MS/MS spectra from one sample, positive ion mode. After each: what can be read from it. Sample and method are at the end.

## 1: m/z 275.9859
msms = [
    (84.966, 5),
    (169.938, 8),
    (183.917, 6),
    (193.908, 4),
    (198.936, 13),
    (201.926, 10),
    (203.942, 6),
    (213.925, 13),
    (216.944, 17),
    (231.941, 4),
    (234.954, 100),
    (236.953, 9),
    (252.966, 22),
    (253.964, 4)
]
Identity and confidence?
Likely inorganic or metal-containing ion. Confidence 0.80. Retention 13 s.

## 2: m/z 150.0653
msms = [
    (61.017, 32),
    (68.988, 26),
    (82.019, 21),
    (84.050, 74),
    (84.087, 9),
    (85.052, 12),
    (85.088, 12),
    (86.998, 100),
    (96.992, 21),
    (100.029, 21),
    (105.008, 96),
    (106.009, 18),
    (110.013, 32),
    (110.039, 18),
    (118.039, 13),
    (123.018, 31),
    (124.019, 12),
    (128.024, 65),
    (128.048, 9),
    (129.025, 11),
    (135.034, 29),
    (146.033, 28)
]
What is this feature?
Mass differences fit CH4O to 118.039, C2H7N to 105.008. Formula: undetermined. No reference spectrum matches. Retention 22 s.

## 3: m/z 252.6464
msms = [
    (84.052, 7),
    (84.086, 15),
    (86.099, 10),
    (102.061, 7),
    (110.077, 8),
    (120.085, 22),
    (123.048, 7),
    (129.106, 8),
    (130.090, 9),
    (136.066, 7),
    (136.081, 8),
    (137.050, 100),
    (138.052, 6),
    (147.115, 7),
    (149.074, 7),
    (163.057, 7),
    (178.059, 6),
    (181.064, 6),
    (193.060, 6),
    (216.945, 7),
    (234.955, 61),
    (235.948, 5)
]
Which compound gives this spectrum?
Likely inorganic or metal-containing ion. A better scan would help confirm this. Confidence 0.68. Retention 61 s.

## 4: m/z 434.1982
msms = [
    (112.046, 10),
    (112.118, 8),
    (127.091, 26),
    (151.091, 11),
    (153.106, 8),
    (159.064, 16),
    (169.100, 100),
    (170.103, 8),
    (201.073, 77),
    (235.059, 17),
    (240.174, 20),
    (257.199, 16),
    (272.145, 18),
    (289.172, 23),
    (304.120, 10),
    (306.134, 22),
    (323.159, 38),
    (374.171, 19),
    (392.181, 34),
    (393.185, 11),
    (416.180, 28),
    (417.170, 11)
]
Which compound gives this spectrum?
Mass differences fit NH3 to 417.170, C6H10O5 to 272.145. Formula: undetermined. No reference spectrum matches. Retention 75 s.

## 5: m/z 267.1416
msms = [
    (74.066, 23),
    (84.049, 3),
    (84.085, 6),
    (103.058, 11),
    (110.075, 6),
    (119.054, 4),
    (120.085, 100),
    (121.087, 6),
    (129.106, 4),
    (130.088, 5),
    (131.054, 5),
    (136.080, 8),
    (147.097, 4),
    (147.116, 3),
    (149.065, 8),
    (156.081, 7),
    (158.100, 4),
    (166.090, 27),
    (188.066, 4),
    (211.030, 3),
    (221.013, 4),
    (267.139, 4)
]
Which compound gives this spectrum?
Ion formula probably C18H19O2+. The call may need more than this one scan. Much of the strong signal is not assigned to this ion. Retention 149 s.

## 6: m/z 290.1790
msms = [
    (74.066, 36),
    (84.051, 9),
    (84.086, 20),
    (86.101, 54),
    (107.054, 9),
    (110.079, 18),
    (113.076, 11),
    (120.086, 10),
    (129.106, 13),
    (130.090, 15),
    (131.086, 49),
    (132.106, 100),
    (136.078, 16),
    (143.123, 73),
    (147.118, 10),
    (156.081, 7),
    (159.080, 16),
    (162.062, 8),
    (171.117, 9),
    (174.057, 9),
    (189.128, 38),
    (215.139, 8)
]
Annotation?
Formula: undetermined. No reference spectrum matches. Retention 159 s.

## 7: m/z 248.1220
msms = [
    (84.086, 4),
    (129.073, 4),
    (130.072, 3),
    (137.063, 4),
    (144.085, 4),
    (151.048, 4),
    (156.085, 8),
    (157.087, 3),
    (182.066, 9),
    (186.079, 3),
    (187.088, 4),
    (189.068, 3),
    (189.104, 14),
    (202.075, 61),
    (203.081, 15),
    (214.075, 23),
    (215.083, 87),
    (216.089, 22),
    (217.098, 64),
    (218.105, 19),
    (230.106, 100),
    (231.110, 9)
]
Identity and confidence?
Likely metal adduct ion. Confidence 0.51. Retention 163 s.

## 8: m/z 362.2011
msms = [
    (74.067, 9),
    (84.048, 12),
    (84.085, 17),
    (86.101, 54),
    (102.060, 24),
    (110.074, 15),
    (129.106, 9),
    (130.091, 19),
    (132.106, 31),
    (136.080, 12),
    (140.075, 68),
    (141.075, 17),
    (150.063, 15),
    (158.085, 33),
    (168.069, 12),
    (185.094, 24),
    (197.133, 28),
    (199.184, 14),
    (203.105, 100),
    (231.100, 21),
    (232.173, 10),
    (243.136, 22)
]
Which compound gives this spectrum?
Formula: undetermined. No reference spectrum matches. Retention 164 s.

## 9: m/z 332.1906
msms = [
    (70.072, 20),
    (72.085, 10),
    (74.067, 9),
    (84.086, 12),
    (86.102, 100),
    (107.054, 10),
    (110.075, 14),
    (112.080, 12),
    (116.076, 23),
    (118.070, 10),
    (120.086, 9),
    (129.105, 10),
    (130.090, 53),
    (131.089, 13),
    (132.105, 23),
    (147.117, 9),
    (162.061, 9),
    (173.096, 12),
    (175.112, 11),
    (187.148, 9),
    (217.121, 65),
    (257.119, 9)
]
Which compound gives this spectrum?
Ion formula probably C19H26NO4+. A better scan would help confirm this. Much of the strong signal is not assigned to this ion. Retention 165 s.

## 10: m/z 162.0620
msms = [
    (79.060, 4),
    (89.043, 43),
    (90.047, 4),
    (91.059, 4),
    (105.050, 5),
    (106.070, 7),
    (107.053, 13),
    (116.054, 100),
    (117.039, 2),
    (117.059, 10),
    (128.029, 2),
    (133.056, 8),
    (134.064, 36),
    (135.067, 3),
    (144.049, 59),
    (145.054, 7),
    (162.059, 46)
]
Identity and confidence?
Ion C6H12NO2S+, likely [M+H]+ of C6H11NO2S; structure open. Confidence 0.83. Retention 173 s.

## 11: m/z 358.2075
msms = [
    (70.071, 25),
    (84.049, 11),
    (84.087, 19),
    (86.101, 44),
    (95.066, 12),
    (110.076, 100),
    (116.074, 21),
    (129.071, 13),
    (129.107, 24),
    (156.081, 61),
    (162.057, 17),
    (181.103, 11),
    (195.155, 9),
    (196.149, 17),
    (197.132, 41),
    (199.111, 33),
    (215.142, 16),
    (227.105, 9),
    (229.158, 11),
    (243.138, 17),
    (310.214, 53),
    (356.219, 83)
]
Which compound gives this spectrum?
Formula: undetermined. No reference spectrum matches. Retention 179 s.

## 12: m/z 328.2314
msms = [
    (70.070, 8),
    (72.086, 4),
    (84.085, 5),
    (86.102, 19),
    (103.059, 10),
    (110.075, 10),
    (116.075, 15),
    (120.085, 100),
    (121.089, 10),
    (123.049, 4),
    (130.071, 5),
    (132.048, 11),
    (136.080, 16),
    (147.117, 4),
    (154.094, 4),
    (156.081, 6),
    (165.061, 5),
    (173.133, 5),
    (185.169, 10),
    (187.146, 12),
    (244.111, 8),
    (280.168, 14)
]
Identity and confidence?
Candidate ion formulas, none certain: C18H34NO2S+ (score 0.10, explains 52%). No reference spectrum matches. Retention 182 s.

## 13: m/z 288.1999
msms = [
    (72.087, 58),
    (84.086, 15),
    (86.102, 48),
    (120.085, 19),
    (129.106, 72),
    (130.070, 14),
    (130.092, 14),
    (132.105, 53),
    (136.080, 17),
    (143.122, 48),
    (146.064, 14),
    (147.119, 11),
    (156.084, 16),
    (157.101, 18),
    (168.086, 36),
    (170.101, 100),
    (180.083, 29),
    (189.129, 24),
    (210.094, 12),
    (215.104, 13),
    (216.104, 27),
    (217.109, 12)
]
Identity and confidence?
Ion formula probably C18H26NO2+. May be an in-source fragment. Much of the strong signal is not assigned to this ion. Retention 188 s.

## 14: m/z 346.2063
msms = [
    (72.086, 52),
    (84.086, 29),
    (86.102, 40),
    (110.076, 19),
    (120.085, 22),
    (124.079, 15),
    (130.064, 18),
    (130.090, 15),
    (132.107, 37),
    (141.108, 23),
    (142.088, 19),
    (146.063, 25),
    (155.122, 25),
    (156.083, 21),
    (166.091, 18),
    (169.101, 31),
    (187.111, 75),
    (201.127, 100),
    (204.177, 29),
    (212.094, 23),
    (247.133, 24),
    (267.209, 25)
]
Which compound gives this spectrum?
Formula: undetermined. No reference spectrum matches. Retention 190 s.

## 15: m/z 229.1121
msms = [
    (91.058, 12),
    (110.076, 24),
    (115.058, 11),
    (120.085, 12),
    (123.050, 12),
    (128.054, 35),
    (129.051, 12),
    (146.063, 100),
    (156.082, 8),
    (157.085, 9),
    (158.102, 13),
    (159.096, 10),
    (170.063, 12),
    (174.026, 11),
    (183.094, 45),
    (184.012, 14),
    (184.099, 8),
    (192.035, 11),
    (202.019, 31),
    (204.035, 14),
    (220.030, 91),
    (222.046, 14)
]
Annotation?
Formula: undetermined. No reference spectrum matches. Retention 191 s.

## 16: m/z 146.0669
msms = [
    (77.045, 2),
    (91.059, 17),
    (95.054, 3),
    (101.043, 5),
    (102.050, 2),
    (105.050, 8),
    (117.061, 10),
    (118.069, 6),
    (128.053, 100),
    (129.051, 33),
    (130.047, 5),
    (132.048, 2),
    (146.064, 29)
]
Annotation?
Ion C6H12NOS+, likely [M+H]+ of C6H11NOS; structure open. Confidence 0.88. Retention 192 s.

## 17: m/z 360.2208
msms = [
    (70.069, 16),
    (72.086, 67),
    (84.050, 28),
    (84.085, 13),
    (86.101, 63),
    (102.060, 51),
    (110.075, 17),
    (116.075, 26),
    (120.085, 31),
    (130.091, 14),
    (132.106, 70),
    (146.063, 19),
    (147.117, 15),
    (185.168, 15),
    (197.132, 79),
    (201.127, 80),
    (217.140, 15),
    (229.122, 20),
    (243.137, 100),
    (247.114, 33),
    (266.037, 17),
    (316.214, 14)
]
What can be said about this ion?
Formula: undetermined. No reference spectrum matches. Retention 195 s.

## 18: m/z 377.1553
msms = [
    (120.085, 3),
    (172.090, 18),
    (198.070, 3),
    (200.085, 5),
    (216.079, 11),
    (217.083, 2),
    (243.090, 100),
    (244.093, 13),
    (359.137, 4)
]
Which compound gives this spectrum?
Candidate ion formulas, none certain: C19H25N2O4S+ (score 0.29, explains 73%). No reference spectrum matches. Retention 195 s.

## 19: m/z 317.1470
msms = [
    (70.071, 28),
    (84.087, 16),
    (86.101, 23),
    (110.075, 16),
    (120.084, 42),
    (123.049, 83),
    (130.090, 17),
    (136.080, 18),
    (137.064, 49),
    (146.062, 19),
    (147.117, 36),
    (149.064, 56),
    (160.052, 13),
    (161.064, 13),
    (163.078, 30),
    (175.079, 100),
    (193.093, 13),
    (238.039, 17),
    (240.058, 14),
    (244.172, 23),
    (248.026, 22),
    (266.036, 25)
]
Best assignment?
Ion formula probably C15H22N2NaO4+. This ion alone may not settle the call. Much of the strong signal is not assigned to this ion. Retention 196 s.

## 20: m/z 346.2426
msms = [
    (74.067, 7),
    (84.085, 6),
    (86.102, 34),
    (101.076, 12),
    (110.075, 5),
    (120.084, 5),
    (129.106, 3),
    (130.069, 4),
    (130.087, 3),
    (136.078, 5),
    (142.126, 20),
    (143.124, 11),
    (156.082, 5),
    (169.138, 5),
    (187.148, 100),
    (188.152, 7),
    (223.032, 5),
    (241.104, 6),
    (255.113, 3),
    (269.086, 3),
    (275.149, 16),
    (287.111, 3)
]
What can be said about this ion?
Ion formula probably C21H32NO3+. A better scan would help confirm this. Confidence 0.52. Retention 204 s.

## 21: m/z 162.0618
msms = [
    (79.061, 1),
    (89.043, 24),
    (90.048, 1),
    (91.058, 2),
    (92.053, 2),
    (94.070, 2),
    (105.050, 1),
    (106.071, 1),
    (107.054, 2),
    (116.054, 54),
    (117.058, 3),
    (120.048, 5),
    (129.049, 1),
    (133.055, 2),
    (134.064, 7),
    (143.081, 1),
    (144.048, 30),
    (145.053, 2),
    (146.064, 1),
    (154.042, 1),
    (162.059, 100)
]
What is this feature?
Assigned ions: 144.048 C6H10NOS+, 134.064 C5H12NOS+, 120.048 C4H10NOS+, 116.054 C5H10NS+, 92.053 C3H10NS+, 89.043 C4H9S+. Ion C6H12NO2S+, likely [M+H]+ of C6H11NO2S; structure open. Confidence 0.85. Retention 210 s.

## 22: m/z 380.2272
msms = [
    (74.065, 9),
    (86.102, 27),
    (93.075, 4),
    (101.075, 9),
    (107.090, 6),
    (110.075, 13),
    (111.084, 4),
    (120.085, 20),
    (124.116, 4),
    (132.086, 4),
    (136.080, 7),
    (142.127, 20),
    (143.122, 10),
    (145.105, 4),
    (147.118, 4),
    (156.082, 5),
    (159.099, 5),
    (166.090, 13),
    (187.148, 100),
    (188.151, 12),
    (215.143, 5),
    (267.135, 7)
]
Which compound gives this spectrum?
Candidate ion formulas, none certain: C21H34NO3S+ (score 0.21, explains 50%). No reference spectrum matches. Retention 215 s.

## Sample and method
Organism: Mus musculus
Mass spectrometer: impact
Sample metadata: treatment: Trypanosoma cruzi infection (CL+Luc); method: LC-MS C18 positive ESI, maXis Impact; health: Chagas disease (infected); extract: 50% methanol; latitude and longitude as deposited: 32.84 N, 117.26 W; infection phase: post; time: day 3 post-infection; material: feces
Accession: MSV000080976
